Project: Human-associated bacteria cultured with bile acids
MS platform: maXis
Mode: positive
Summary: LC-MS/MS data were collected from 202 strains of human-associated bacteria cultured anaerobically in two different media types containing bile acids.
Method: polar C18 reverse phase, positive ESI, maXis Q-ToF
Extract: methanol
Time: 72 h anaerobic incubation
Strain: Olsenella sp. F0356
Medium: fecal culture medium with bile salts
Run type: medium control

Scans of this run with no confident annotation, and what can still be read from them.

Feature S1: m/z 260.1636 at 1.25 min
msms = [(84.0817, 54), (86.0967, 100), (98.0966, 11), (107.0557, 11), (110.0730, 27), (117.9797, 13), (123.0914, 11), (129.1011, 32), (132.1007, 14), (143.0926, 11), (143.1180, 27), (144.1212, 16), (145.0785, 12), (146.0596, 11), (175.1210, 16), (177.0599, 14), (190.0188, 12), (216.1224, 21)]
Low-mass fragments fit 123.0914 C7H11N2+, 98.0966 C6H12N+, 86.0967 C5H12N+. Commonly read as 86.0967 (leucine or isoleucine immonium), though other structures fit. Formula: undetermined. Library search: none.

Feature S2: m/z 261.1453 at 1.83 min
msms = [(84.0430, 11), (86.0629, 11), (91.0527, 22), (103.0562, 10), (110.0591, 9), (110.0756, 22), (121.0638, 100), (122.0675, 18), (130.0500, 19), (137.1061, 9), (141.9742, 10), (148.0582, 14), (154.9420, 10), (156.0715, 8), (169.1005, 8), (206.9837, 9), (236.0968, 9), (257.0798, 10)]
Ion formula probably C11H21N2O5+. This scan alone may not settle the call.

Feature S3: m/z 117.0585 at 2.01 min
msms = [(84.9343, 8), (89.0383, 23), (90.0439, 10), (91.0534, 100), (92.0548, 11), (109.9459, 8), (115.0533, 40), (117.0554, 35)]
Low-mass fragments fit 89.0383 C7H5+. Formula: undetermined. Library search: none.

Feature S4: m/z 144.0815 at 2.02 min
msms = [(84.9600, 14), (91.0537, 100, "C7H7+ (C3H3N lost)"), (92.0587, 6), (97.9627, 5), (98.9628, 5), (102.0318, 5), (103.9942, 5), (112.1160, 5), (115.0538, 29, "C9H7+ (CH3N lost)"), (116.0624, 5), (117.0569, 60, "C8H7N+•"), (118.0641, 54, "C8H8N+ (C2H2 lost)"), (127.0523, 8), (128.0523, 10), (134.0635, 6), (142.0667, 17), (142.0989, 5), (144.0819, 26, "C10H10N+ (precursor)")]
Composition C10H10N+; not identified further. Likely class: Indoles and derivatives. This scan alone may not settle the call. Estimated probability 0.92.

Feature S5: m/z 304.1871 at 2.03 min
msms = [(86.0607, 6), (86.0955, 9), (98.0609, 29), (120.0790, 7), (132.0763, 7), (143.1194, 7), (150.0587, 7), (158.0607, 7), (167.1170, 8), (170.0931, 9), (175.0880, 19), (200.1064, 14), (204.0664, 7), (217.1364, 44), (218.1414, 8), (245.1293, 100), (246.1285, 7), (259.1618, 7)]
Ion formula probably C13H26N3O5+. This ion alone may not settle the call. Much of the strong signal is not assigned to this ion.

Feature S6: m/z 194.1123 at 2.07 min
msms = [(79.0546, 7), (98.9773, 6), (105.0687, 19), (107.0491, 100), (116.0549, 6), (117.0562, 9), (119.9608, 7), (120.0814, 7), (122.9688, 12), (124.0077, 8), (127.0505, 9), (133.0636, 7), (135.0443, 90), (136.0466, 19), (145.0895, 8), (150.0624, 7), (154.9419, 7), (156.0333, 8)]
Formula: undetermined. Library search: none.

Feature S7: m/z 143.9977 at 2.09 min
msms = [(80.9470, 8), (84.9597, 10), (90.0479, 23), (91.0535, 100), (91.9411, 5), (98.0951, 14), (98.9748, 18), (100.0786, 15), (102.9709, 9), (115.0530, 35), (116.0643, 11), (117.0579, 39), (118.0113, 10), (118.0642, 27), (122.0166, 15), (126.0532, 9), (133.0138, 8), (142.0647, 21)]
Formula: undetermined. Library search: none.

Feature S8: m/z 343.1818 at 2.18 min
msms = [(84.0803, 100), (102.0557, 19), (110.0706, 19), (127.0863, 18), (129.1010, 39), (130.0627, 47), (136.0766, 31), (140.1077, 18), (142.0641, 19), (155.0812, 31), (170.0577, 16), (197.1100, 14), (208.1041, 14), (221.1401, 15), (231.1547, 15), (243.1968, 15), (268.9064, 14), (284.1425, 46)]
Low-mass fragments fit 140.1077 C8H14NO+, 136.0766 C8H10NO+, 110.0706 C5H8N3+, 102.0557 C4H8NO2+, 84.0803 C5H10N+. Commonly read as 136.0766 (tyrosine immonium), 110.0706 (histidine immonium), 84.0803 (lysine or pipecolate immonium), though other structures fit. Formula: undetermined. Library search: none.

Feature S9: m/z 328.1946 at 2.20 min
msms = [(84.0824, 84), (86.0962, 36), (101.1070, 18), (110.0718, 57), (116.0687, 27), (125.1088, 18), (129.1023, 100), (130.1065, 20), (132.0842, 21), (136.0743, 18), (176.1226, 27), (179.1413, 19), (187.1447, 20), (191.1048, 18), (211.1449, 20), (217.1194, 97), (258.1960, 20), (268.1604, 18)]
Low-mass fragments fit 101.1070 C5H13N2+, 86.0962 C5H12N+. Commonly read as 86.0962 (leucine or isoleucine immonium), though other structures fit. Formula: undetermined. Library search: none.

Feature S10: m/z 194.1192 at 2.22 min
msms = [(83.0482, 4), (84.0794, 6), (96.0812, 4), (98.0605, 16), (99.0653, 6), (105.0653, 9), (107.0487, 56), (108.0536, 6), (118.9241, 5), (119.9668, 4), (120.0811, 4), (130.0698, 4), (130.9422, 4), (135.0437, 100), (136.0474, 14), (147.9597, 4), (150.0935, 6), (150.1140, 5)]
Low-mass fragments fit 98.0605 C5H8NO+. Formula: undetermined. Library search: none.

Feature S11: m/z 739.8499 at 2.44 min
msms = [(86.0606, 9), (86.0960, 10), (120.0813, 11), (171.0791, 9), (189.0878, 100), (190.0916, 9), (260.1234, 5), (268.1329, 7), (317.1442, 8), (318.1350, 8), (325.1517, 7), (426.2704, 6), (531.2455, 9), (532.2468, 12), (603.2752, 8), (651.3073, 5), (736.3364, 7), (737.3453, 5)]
Low-mass fragments fit 120.0813 C8H10N+, 86.0960 C5H12N+, 86.0606 C4H8NO+. Formula: undetermined. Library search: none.

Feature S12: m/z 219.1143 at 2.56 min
msms = [(91.0563, 9), (95.0604, 9, "C5H7N2+ (C7H8O2 lost)"), (103.0530, 12), (104.0582, 9), (105.0724, 14), (120.0806, 100, "C8H10N+ (C4H5NO2 lost)"), (128.0601, 13), (128.1106, 10), (129.0450, 9, "C8H5N2+ (C4H10O2 lost)"), (129.0700, 9, "C10H9+ (C2H6N2O2 lost)"), (149.1151, 9), (150.0966, 10), (156.0307, 9), (161.1096, 19), (174.0640, 16), (175.0594, 9), (175.1229, 16, "C11H15N2+ (CO2 lost)"), (215.1060, 11)]
Ion C12H15N2O2+, likely [M+H]+ of C12H14N2O2; structure open. Likely class: Carboxylic acids and derivatives. This scan alone may not settle the call. Estimated probability 0.87.
Ranked candidates for C12H14N2O2 [M+H]+: Cyclo(L-Phe-Ala), CC1NC(=O)C(Cc2ccccc2)NC1=O 36% | not listed 64%

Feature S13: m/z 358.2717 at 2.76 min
msms = [(86.0964, 100, "C5H12N+"), (102.9726, 10), (129.1098, 9), (136.0734, 10), (141.1013, 17, "C7H13N2O+"), (150.0688, 11), (167.1144, 12), (181.0962, 9, "C9H13N2O2+ (C9H23NO2 lost)"), (182.0825, 9), (182.1183, 24, "C10H16NO2+ (C8H20N2O2 lost)"), (185.0697, 9), (199.1868, 12), (200.1843, 11), (226.0051, 9), (235.0280, 10), (245.1768, 16, "C16H23NO+•"), (285.1641, 10), (309.0070, 13)]
Composition C18H36N3O4+; not identified further. This scan alone may not settle the call. Estimated probability 0.92.
Ranked candidates for C18H35N3O4 [M+H]+: Leu-leu-leu, CC(C)CC(N)C(=O)NC(CC(C)C)C(=O)NC(CC(C)C)C(=O)O 29% | Ile-Ile-Ile, CCC(C)C(N)C(=O)NC(C(=O)NC(C(=O)O)C(C)CC)C(C)CC 9% | Leu-Ile-Ile, CCC(C)C(NC(=O)C(NC(=O)C(N)CC(C)C)C(C)CC)C(=O)O 5% | Leu-Leu-Ile, CCC(C)C(NC(=O)C(CC(C)C)NC(=O)C(N)CC(C)C)C(=O)O 4% | Ile-Ile-Leu, CCC(C)C(N)C(=O)NC(C(=O)NC(CC(C)C)C(=O)O)C(C)CC 3% | not listed 50%

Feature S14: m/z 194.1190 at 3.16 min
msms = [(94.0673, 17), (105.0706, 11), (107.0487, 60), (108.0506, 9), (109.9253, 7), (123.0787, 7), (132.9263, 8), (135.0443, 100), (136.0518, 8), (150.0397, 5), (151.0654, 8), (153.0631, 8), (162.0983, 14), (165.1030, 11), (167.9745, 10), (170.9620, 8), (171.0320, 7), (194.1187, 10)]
Mass differences fit C3H9N to 135.0443. Low-mass fragments fit 105.0706 C8H9+. Formula: undetermined. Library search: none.

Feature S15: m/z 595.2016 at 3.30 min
msms = [(75.0464, 5), (85.0299, 18), (120.0811, 9), (153.0178, 26, "C7H5O4+"), (161.0595, 6, "C10H9O2+"), (183.1452, 5), (195.0312, 4), (219.0279, 5, "C11H7O5+"), (245.0443, 9, "C13H9O5+"), (263.0545, 11, "C13H11O6+"), (281.0683, 4), (287.0923, 100, "C16H15O5+"), (288.0950, 22), (289.0965, 5), (327.0552, 5, "C10H15O12+"), (353.1063, 6, "C13H21O11+"), (397.1142, 7, "C18H21O10+ (C10H14O4 lost)"), (420.0169, 5)]
Tentatively isosakuranetin-7-O-neohesperidoside, COc1ccc(C2CC(=O)c3c(O)cc(OC4OC(CO)C(O)C(O)C4OC4OC(C)C(O)C(O)C4O)cc3O2)cc1 or a related isomer (C28H34O14, [M+H]+). Likely class: Flavonoids. Estimated probability 0.56.
Ranked candidates for C28H34O14 [M+H]+: isosakuranetin-7-O-neohesperidoside, COc1ccc(C2CC(=O)c3c(O)cc(OC4OC(CO)C(O)C(O)C4OC4OC(C)C(O)C(O)C4O)cc3O2)cc1 10% | 2',6'-Dihydroxy-4-methoxychalcone-4'-O-neohesperid, COc1ccc(C=CC(=O)c2c(O)cc(OC3OC(CO)C(O)C(O)C3OC3OC(C)C(O)C(O)C3O)cc2O)cc1 10% | not listed 80%

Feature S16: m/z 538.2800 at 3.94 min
msms = [(117.1588, 8), (148.0046, 100, "C2H7NNaO3S+"), (149.9979, 8, "C5H5NNaOS+"), (337.2520, 17), (359.2336, 9), (395.2572, 25), (413.1927, 9), (413.2653, 32, "C24H38NaO4+ (C2H7NO3S lost)"), (414.2708, 23), (426.9912, 8), (448.2563, 9), (484.2512, 47), (485.2483, 22), (502.2634, 47), (503.2722, 11), (520.2687, 18, "C26H43NNaO6S+ (H2O lost)"), (521.2743, 9), (536.2316, 9)]
Tentatively Taurocholic acid, CC(CCC(=O)NCCS(=O)(=O)O)C1CCC2C3C(O)CC4CC(O)CCC4(C)C3CC(O)C12C or a related isomer (C26H45NO7S, [M+Na]+). Estimated probability 0.58.

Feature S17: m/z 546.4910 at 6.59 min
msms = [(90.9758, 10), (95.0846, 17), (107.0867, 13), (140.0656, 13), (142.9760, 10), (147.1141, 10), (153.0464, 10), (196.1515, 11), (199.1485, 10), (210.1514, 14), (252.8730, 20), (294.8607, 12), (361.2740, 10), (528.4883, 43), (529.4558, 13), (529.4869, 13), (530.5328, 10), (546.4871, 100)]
Ion formula probably C35H64NO3+. This scan alone may not settle the call.

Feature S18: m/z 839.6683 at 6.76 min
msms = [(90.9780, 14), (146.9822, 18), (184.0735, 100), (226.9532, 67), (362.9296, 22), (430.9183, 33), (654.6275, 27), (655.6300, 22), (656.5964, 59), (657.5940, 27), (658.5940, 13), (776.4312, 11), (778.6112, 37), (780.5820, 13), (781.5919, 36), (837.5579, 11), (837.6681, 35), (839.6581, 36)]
Ion formula probably C48H92N2O7P+. This scan alone may not settle the call.

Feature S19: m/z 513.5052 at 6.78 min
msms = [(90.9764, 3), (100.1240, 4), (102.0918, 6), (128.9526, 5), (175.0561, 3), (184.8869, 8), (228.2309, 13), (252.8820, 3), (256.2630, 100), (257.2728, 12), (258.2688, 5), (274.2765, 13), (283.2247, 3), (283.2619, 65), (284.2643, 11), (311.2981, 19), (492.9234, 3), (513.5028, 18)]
Ion formula probably C32H66NO3+. What was isolated is the M+1 isotope of that ion. Estimated probability 0.77.
